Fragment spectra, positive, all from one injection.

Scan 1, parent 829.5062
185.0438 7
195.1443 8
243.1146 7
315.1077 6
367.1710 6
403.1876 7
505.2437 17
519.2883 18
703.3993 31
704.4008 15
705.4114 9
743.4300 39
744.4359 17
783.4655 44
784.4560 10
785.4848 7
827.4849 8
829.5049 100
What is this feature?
Losses from the precursor: C2H6O to 783.4655. RT = 10.4 min

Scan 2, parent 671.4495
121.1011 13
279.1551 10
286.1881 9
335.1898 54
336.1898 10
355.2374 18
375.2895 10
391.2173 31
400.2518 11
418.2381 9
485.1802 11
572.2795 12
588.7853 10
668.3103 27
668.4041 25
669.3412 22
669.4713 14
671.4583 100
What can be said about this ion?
Fragments with one fitting formula: 121.1011 C9H13+. RT = 11.6 min

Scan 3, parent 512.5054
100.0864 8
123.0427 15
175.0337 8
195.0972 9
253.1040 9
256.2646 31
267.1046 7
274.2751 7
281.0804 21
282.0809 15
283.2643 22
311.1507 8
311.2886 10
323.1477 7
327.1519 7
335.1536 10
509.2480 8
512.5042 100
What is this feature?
Best ion formula, uncertain: C32H66NO3+. This scan alone may not settle the call. RT = 12.2 min

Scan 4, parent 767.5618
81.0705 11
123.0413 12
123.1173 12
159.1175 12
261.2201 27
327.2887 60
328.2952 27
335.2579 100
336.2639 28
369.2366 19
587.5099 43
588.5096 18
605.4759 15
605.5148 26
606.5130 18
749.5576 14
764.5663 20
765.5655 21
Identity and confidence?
Fragments with one fitting formula: 123.1173 C9H15+. RT = 12.3 min

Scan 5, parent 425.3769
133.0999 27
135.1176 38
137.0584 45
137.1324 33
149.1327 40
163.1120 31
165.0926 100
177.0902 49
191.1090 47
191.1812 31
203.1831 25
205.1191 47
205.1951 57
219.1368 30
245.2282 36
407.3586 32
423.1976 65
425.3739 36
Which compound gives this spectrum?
Best ion formula, uncertain: C30H49O+. This scan alone may not settle the call. Much of the strong signal is not assigned to this ion. RT = 12.6 min

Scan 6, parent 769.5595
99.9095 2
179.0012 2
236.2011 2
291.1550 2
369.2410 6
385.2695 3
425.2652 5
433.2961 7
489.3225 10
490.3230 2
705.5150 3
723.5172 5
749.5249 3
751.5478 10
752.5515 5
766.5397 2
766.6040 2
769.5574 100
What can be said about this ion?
Losses from the precursor: H2O to 751.5478, C2H6O to 723.5172. RT = 12.6 min

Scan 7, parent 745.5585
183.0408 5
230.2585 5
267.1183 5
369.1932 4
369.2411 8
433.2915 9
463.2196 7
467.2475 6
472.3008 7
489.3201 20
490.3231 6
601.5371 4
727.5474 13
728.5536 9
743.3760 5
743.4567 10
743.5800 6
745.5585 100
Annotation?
Best ion formula, uncertain: C43H78NaO8+. RT = 13.1 min

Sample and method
Organism: Citrus sinensis
Acquired on: maXis 4G
Preparation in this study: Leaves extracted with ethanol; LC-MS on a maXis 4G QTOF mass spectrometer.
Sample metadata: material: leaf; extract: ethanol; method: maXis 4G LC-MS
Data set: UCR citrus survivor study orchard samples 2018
